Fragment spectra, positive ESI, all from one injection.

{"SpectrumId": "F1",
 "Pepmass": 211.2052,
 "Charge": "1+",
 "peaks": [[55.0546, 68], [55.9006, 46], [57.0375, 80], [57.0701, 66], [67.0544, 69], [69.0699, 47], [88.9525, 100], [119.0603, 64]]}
Tentative composition C14H27O+. Some main peaks are unassigned, so the spectrum may be mixed. It comes off at 13.4 min. CE 40.

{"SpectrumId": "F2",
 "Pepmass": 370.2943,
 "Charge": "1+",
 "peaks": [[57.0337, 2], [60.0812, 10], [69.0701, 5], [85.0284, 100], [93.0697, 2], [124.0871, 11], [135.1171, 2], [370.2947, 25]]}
Ion C21H40NO4+, likely [M]+ of C21H40NO4; structure open. It comes off at 13.4 min. CE 40.
Fragment ions: m/z 370.2947 precursor | m/z 85.0284 C4H5O2+ | m/z 69.0701 C5H9+ | m/z 60.0812 C3H10N+

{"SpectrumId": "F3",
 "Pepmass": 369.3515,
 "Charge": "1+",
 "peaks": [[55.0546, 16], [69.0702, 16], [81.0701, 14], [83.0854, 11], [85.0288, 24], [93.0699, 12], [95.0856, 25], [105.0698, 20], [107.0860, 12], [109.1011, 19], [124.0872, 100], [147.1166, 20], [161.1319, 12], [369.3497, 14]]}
Composition C27H45+; not identified further. A better scan would help confirm this. It comes off at 13.4 min. CE 40.
Candidates, with the chance of each: 16% Cholestan-3-One, CC(C)CCCC(C)C1CCC2C3CCC4CC(=O)CCC4(C)C3CCC12C as [M+H-H2O]+ | 6% 5-beta-cholestan-3-beta,6-beta-diol, CC(C)CCCC(C)C1CCC2C3CC(O)C4CC(O)CCC4(C)C3CCC12C as [M+H-2H2O]+ | 6% 5beta-cholestane-3alpha,7alpha-diol, CC(C)CCCC(C)C1CCC2C3C(O)CC4CC(O)CCC4(C)C3CCC12C as [M+H-2H2O]+ | 5% 5alpha-Hydroxycholesterol, CC(C)CCCC(C)C1CCC2C3CCC4(O)CC(O)CCC4(C)C3CCC12C as [M+H-2H2O]+ | 5% CC(C)CCCC(C)C1CCC2C3CCC4CC(O)CC(O)C4(C)C3CCC12C as [M+H-2H2O]+ | 62% not listed
Fragment ions: m/z 369.3497 precursor | m/z 161.1319 C12H17+ | m/z 147.1166 C11H15+ | m/z 109.1011 C8H13+ | m/z 107.0860 C8H11+ | m/z 105.0698 C8H9+ | m/z 95.0856 C7H11+ | m/z 93.0699 C7H9+ | m/z 83.0854 C6H11+ | m/z 81.0701 C6H9+ | m/z 69.0702 C5H9+ | m/z 55.0546 C4H7+

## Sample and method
Organism or sample type: Canis lupus familiaris
Acquired on: Thermo Q Exactive Orbitrap
Run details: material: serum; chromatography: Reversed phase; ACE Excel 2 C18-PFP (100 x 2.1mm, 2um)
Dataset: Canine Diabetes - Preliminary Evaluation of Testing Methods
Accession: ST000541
